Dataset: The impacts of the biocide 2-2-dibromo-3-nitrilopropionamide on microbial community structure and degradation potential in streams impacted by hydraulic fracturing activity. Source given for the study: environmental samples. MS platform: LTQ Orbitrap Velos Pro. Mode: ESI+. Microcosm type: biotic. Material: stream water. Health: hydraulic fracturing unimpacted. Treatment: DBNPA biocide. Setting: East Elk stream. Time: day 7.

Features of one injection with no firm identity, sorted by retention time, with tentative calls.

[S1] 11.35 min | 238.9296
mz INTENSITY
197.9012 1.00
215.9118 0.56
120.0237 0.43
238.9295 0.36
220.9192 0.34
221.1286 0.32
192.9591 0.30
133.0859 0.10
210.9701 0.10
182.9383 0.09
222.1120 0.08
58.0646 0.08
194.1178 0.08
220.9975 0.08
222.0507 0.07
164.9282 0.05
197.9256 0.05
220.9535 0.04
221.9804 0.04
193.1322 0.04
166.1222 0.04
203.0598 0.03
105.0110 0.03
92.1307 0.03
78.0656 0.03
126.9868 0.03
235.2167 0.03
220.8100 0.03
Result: Reads as inorganic or metal-containing ion. Confidence 0.80.

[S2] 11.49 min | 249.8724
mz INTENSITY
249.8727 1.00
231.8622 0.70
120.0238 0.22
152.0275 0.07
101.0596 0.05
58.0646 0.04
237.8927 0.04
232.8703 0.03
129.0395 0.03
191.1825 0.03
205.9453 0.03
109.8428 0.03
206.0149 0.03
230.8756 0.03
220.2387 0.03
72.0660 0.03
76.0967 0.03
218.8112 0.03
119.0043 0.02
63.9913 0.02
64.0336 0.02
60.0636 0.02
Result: Reads as inorganic or metal-containing ion. This scan alone may not settle the call. Confidence 0.77.

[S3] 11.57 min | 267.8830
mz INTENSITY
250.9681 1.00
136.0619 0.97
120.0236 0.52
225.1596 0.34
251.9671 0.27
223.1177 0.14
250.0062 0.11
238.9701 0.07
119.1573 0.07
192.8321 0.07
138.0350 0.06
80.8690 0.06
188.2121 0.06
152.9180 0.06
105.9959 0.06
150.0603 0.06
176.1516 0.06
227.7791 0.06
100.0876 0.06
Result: Reads as inorganic or metal-containing ion. Confidence 0.80.

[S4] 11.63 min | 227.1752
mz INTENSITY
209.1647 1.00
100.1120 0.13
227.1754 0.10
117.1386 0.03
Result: C12H23N2O2+; most likely C12H22N2O2 as [M+H]+. No structure assigned. Confidence 0.80.
Fragment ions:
100.1120 = C6H14N+ loss of C6H9NO2
209.1647 = C12H21N2O+ loss of H2O
227.1754 = precursor

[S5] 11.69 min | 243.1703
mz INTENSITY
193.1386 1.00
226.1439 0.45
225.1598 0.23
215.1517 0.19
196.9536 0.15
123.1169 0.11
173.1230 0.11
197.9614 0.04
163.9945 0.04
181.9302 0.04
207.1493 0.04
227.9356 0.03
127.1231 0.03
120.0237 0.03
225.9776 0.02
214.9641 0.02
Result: C12H23N2O3+; most likely C12H22N2O3 as [M+H]+. No structure assigned. Some main peaks are unassigned, so the spectrum may be mixed.

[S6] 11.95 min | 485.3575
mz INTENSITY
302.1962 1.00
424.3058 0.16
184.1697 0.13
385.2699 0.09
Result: Ion formula probably C26H49N2O6+. Confidence 0.54.
Fragment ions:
184.1697 = C11H22NO+
302.1962 = C15H28NO5+ loss of C11H21NO
385.2699 = C20H37N2O5+ loss of C6H12O
424.3058 = C24H42NO5+ loss of C2H7NO
Possible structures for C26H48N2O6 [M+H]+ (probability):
9% CC1(C)CC(OC(=O)CCC(=O)OC2CC(C)(C)N(CCO)C(C)(C)C2)CC(C)(C)N1CCO
9% CCON1C(C)(C)CC(OC(=O)CCC(=O)OC2CC(C)(C)N(OCC)C(C)(C)C2)CC1(C)C
4% CC(O)N1C(C)(C)CC(OC(=O)CCC(=O)OC2CC(C)(C)N(C(C)O)C(C)(C)C2)CC1(C)C
3% CC1(C)CC(O)CC(C)(C)N1CCOC(=O)CCC(=O)OCCN1C(C)(C)CC(O)CC1(C)C (in silico)
75% other

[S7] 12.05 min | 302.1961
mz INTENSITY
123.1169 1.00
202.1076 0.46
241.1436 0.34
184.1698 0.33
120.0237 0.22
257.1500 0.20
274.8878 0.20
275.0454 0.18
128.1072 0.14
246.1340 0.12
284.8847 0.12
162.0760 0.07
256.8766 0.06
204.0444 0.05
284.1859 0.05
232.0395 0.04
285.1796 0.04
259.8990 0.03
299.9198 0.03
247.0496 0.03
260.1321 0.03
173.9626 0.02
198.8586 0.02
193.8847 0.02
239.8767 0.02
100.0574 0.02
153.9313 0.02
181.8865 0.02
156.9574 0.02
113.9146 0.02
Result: C15H28NO5+; most likely C15H27NO5 as [M+H]+. No structure assigned. Likely class: Fatty Acyls. Confidence 0.89.
Fragment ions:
123.1169 = C9H15+ loss of C6H13NO5
128.1072 = C7H14NO+ loss of C8H14O4
162.0760 = C6H12NO4+ loss of C9H16O
184.1698 = C11H22NO+ loss of C4H6O4
202.1076 = C9H16NO4+ loss of C6H12O
241.1436 = C13H21O4+ loss of C2H7NO
246.1340 = C11H20NO5+ loss of C4H8
284.1859 = C15H26NO4+ loss of H2O
Possible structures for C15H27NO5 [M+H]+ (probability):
15% CC1(C)CC(OC(=O)CCC(=O)O)CC(C)(C)N1CCO
8% CC1(C)CC(O)CC(C)(C)N1CCOC(=O)CCC(=O)O
4% CCON1C(C)(C)CC(OC(=O)CCC(=O)O)CC1(C)C
4% CC(O)N1C(C)(C)CC(OC(=O)CCC(=O)O)CC1(C)C
69% other

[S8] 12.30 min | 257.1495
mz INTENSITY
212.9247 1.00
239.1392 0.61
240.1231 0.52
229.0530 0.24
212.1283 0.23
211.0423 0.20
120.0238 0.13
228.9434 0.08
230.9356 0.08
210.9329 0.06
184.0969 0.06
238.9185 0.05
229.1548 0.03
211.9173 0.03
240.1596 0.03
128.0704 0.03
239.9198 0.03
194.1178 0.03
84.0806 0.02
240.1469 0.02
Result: C12H21N2O4+; most likely C12H20N2O4 as [M+H]+. No structure assigned. Some main peaks are unassigned, so the spectrum may be mixed.

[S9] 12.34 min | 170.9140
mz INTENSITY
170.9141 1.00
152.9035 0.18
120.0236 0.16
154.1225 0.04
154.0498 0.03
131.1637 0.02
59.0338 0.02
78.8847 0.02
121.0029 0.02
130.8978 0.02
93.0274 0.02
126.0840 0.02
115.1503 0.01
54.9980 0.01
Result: Reads as inorganic or metal-containing ion. This scan alone may not settle the call. Confidence 0.75.

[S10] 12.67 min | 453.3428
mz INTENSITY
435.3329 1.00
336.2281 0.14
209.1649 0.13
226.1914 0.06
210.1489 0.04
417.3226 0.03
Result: [M+H]+ of C24H44N4O4; best candidate, uncertain: O=C1CCCCC(=O)NCCCCCCNC(=O)CCCCC(=O)NCCCCCCN1. Likely class: Lactams. Confidence 0.64.
Fragment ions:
209.1649 = C12H21N2O+
226.1914 = C12H24N3O+
336.2281 = C18H30N3O3+ loss of C6H15NO
435.3329 = C24H43N4O3+ loss of H2O
Possible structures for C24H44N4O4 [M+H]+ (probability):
64% O=C1CCCCC(=O)NCCCCCCNC(=O)CCCCC(=O)NCCCCCCN1
8% O=C1CCCCCNC(=O)CCCCCNC(=O)CCCCCNC(=O)CCCCCN1
28% other

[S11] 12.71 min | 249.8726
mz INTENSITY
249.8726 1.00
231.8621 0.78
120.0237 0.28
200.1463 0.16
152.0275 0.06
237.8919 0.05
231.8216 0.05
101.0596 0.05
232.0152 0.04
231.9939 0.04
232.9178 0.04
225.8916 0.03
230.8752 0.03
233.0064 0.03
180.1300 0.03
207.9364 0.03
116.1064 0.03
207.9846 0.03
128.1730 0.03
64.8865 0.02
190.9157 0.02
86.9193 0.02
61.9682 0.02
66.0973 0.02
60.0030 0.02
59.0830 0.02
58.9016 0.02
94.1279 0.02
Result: Reads as inorganic or metal-containing ion. This scan alone may not settle the call. Confidence 0.78.

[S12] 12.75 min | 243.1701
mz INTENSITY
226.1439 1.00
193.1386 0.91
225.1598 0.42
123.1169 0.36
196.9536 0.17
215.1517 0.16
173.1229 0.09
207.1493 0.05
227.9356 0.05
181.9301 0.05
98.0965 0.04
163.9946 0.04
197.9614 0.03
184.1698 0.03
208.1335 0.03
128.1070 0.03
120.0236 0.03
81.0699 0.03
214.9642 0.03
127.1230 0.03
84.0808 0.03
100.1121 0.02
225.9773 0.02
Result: C12H23N2O3+; most likely C12H22N2O3 as [M+H]+. No structure assigned. Confidence 0.87.
Fragment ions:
98.0965 = C6H12N+ loss of C6H11NO3
123.1169 = C9H15+ loss of C3H8N2O3
207.1493 = C12H19N2O+ loss of 2 H2O
225.1598 = C12H21N2O2+ loss of H2O
226.1439 = C12H20NO3+ loss of NH3
Possible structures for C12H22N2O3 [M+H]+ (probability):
13% NCCCCCCNC(=O)CC=CCC(=O)O (in silico)
87% other

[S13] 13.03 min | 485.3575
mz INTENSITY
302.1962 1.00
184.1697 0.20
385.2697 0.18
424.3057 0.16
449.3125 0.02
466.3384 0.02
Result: Tentative formulas, best first: C26H49N2O6+ (score 0.72, explains 95%). Top candidate: [M+H]+ of C26H48N2O6. If C26H49N2O6+: fragments: 424.3057 C24H42NO5+, 385.2697 C20H37N2O5+, 302.1962 C15H28NO5+, 184.1697 C11H22NO+.

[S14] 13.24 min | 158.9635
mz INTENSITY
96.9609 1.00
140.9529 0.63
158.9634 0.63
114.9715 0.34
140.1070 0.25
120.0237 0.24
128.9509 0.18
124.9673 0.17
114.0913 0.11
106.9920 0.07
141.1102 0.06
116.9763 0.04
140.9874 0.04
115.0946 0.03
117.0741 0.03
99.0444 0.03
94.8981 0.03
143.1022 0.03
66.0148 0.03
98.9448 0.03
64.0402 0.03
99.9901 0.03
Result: Reads as inorganic or metal-containing ion. Confidence 0.80.

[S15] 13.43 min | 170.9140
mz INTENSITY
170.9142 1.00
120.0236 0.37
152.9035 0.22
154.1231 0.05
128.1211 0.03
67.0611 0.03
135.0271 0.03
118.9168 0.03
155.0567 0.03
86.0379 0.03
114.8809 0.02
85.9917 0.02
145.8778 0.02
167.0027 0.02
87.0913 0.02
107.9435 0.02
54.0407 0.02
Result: Losses from the precursor: H2O to 152.9035.
